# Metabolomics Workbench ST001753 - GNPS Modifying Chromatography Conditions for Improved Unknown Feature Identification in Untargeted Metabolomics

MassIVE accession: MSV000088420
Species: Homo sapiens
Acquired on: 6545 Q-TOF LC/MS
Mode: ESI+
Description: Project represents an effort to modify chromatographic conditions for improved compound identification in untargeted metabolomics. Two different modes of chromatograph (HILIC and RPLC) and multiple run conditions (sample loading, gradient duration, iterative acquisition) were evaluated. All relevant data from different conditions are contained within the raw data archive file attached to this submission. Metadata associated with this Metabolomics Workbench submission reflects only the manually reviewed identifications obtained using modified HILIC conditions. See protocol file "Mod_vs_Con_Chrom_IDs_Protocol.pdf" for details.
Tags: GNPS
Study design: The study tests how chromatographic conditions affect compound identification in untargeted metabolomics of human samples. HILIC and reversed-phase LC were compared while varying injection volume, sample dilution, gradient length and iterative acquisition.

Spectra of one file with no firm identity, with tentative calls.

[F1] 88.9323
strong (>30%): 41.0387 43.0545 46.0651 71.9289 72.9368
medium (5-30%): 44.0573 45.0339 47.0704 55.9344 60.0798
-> Probably not a sample metabolite as such: iron adduct ion, FeHO2+. Confidence 0.97.

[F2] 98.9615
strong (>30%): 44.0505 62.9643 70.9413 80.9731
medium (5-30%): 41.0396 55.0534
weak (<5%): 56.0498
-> Reads as inorganic or metal-containing ion. Confidence 0.80.

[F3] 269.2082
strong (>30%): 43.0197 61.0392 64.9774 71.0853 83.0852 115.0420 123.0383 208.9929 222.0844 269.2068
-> Low-mass fragments fit 71.0853 C5H11+. No confident formula. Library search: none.

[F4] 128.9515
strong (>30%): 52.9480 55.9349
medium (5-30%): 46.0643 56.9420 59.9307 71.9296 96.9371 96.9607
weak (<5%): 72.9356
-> Reads as inorganic or metal-containing ion. Confidence 0.80.

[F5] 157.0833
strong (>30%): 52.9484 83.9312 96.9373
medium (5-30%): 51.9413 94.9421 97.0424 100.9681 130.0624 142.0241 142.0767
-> Reads as inorganic or metal-containing ion. Confidence 0.80.

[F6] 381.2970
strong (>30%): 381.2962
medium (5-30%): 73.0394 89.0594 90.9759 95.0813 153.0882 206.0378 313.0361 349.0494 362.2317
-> Low-mass fragments fit 89.0594 C4H9O2+, 73.0394 C2H5N2O+. Possible markers: 89.0594 (polyethylene glycol unit). No confident formula. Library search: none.

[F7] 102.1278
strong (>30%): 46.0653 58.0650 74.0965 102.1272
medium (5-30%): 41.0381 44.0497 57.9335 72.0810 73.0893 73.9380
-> Likely Triethylamine, CCN(CC)CC (C6H15N, [M+H]+). Confidence 0.80.
Peaks:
  41.0381 C3H5+ (C3H11N lost)
  44.0497 C2H6N+ (C4H10 lost)
  46.0653 C2H8N+ (C4H8 lost)
  58.0650 C3H8N+ (C3H8 lost)
  72.0810 C4H10N+ (C2H6 lost)
  74.0965 C4H12N+ (C2H4 lost)
  102.1272 precursor
Structure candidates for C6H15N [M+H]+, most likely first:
  Triethylamine, CCN(CC)CC: 80%
  something else: 20%

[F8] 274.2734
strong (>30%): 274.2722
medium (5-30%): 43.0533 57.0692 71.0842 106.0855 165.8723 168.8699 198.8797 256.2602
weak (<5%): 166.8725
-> C16H36NO2+; most likely C16H35NO2 as [M+H]+. No structure assigned.

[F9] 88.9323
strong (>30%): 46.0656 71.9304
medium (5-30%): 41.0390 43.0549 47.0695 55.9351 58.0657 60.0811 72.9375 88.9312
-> Probably not a sample metabolite as such: iron adduct ion, FeHO2+. Confidence 0.97.

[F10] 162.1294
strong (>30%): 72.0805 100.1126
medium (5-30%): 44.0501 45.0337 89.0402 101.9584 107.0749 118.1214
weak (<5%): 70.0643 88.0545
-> Low-mass fragments fit 72.0805 C4H10N+, 44.0501 C2H6N+. No confident formula. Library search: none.

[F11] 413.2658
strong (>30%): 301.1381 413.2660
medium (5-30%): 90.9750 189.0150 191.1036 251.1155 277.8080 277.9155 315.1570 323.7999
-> Ion formula C24H38NaO4+; adduct and structure open.

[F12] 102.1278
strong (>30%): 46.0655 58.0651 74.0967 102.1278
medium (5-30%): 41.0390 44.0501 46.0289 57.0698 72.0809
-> Likely Triethylamine, CCN(CC)CC (C6H15N, [M+H]+). Confidence 0.80.
Peaks:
  41.0390 C3H5+ (C3H11N lost)
  44.0501 C2H6N+ (C4H10 lost)
  46.0655 C2H8N+ (C4H8 lost)
  57.0698 C4H9+ (C2H7N lost)
  58.0651 C3H8N+ (C3H8 lost)
  72.0809 C4H10N+ (C2H6 lost)
  74.0967 C4H12N+ (C2H4 lost)
  102.1278 precursor
Structure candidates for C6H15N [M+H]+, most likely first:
  Triethylamine, CCN(CC)CC: 80%
  something else: 20%

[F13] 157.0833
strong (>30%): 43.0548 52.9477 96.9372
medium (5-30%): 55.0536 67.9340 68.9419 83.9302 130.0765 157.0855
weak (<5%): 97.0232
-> Reads as inorganic or metal-containing ion. Confidence 0.80.

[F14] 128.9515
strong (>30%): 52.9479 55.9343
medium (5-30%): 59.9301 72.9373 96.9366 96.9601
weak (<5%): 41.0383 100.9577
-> Reads as inorganic or metal-containing ion. Confidence 0.80.

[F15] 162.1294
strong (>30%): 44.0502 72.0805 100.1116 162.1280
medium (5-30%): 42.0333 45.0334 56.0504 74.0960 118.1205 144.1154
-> Low-mass fragments fit 100.1116 C6H14N+, 74.0960 C4H12N+, 72.0805 C4H10N+, 56.0504 C3H6N+, 44.0502 C2H6N+. No confident formula. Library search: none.
